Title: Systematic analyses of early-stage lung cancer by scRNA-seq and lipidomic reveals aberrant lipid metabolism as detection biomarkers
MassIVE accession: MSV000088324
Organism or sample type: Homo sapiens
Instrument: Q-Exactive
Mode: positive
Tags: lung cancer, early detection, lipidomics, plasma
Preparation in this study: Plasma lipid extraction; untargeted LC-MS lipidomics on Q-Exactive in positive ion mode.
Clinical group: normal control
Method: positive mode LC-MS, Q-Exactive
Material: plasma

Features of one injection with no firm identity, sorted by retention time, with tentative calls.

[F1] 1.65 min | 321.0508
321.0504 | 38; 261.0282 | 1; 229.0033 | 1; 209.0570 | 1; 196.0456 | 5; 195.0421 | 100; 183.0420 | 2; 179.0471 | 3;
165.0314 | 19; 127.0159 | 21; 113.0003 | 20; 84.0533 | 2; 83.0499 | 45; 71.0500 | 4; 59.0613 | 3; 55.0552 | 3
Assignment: Tentative formulas, best first: C10H14N2O8P+ (97% of fragment height).

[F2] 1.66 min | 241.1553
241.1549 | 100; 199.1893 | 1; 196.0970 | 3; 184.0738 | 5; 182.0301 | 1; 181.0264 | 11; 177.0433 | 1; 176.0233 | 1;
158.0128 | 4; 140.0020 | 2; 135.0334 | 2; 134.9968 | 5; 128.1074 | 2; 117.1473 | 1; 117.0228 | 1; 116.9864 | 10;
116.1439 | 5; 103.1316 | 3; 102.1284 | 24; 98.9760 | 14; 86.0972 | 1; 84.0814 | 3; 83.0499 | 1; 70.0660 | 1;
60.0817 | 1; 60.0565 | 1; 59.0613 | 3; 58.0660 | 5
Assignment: Best ion formula, uncertain: C12H21N2O3+. The call may need more than this one scan.

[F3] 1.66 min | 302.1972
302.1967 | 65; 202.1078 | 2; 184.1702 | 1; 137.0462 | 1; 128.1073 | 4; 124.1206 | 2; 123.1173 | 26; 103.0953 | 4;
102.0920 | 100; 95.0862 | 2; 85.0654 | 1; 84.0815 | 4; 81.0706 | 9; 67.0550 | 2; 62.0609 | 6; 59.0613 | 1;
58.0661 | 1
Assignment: [M+H]+ of C15H27NO5; best candidate, uncertain: CC1(C)CC(OC(=O)CCC(=O)O)CC(C)(C)N1CCO.
Peak formulas, by exact mass: 302.1967 C15H28NO5+ precursor; 123.1173 C9H15+ (C6H13NO5 lost); 102.0920 C5H12NO+; 84.0815 C5H10N+; 81.0706 C6H9+; 62.0609 C2H8NO+
Chance of each structure for C15H27NO5 [M+H]+: 65% CC1(C)CC(OC(=O)CCC(=O)O)CC(C)(C)N1CCO; 5% CC1(C)CC(O)CC(C)(C)N1CCOC(=O)CCC(=O)O; 4% CCON1C(C)(C)CC(OC(=O)CCC(=O)O)CC1(C)C; 3% CC(O)N1C(C)(C)CC(OC(=O)CCC(=O)O)CC1(C)C; 23% not listed
